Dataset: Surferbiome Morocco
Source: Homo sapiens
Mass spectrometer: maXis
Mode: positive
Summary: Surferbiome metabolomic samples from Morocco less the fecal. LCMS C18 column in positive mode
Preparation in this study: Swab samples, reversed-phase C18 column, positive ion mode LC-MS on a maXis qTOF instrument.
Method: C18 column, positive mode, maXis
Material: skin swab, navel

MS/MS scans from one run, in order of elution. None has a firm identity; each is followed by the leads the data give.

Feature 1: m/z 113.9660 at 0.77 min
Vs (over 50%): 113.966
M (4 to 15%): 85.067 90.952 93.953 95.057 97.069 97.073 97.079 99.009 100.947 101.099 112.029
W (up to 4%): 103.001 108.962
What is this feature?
Unassigned.

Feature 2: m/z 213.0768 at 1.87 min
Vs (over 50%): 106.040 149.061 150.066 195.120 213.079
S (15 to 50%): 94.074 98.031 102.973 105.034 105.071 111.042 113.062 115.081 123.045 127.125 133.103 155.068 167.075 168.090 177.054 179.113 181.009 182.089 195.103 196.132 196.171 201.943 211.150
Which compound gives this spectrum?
Best ion formula, uncertain: C10H13O5+. Much of the strong signal is not assigned to this ion.

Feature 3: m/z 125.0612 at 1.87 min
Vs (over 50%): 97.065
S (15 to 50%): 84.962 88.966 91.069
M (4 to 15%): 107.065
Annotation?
Mass differences fit CO to 97.065. Candidate ion formulas, none certain: C7H9O2+ 0.12.

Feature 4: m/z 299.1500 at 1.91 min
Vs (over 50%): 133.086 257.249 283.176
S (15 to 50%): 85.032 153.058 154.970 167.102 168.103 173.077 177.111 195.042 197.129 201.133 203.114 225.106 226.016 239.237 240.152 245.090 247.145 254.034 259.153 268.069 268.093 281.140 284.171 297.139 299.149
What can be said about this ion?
Best ion formula, uncertain: C15H23O6+. The call may need more than this one scan. Much of the strong signal is not assigned to this ion.

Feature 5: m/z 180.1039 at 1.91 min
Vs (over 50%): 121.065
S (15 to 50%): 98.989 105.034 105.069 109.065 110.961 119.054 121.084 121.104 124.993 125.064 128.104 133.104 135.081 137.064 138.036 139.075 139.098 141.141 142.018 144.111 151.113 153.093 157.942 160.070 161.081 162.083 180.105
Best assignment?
Best ion formula, uncertain: C10H14NO2+.

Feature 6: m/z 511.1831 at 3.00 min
Vs (over 50%): 181.052 [C9H9O4+]
S (15 to 50%): 182.055
M (4 to 15%): 109.032 127.040 [C6H7O3+] 137.061 [C8H9O2+] 149.061 [C9H9O2+] 151.041 [C8H7O3+] 151.075 [C9H11O2+] 155.074 167.036 [C8H7O4+] 167.074 181.119 185.079 199.063 [C9H11O5+] 200.063 259.103 [C8H19O9+] 267.158 277.097 285.117 [C17H17O4+] 293.146 313.099 314.067 325.092 [C15H17O8+] 343.108 [C15H19O9+] 371.149 [C21H23O6+] 496.311 509.236 509.275
Which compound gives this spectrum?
Best ion formula, uncertain: C24H31O12+. Estimated probability 0.61.

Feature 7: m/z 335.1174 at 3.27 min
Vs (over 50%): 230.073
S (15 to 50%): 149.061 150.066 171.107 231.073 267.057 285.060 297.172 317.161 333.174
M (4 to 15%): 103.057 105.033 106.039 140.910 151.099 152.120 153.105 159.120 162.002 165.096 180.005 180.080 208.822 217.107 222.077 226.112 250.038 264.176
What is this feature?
Mass differences fit C5H8 to 267.057. By mass alone: 153.105 C8H13N2O+.

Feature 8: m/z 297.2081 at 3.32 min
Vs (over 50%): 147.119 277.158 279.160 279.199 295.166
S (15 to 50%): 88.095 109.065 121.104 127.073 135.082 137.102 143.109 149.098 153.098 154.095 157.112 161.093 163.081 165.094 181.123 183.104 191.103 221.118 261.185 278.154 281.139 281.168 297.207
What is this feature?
Best ion formula, uncertain: C17H29O4+. The call may need more than this one scan. Much of the strong signal is not assigned to this ion.

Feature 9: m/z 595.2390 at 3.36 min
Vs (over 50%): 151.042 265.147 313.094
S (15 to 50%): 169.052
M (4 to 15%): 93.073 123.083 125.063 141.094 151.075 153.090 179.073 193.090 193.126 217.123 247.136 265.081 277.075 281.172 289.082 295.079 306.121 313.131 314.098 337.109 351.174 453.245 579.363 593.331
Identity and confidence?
By mass alone: 141.094 C8H13O2+, 123.083 C8H11O+. Candidate ion formulas, none certain: C24H39N2O15+ 0.17.

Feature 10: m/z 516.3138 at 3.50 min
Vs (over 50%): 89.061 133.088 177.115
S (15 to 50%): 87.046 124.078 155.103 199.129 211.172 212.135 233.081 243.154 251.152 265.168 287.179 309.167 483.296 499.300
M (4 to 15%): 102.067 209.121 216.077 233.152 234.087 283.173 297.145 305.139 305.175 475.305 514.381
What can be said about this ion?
By mass alone: 124.078 C7H10NO+, 89.061 C4H9O2+, 87.046 C4H7O2+. Often a marker: 89.061 (polyethylene glycol unit); isomers are possible.

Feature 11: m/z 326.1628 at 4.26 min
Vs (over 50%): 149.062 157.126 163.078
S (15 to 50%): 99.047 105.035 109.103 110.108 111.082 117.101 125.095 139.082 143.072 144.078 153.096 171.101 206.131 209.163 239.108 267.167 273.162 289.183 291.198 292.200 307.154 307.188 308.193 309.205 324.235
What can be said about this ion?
By mass alone: 109.103 C8H13+.

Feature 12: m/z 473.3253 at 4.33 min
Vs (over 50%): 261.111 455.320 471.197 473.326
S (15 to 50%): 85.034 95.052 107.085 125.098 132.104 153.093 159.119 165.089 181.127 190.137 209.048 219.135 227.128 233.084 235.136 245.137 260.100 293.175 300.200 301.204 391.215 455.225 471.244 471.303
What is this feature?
Best ion formula, uncertain: C29H45O5+. The call may need more than this one scan.

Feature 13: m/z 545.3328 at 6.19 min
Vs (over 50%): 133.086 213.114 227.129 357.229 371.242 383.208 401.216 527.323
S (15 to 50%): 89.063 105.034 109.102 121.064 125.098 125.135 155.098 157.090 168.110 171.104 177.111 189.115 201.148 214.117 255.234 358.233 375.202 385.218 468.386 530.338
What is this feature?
Mass differences fit H2O to 527.323. By mass alone: 125.135 C9H17+.

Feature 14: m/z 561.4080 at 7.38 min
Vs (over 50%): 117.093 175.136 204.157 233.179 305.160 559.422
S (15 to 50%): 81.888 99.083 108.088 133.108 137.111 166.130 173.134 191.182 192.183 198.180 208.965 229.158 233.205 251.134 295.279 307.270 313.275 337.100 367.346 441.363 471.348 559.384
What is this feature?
Unassigned.
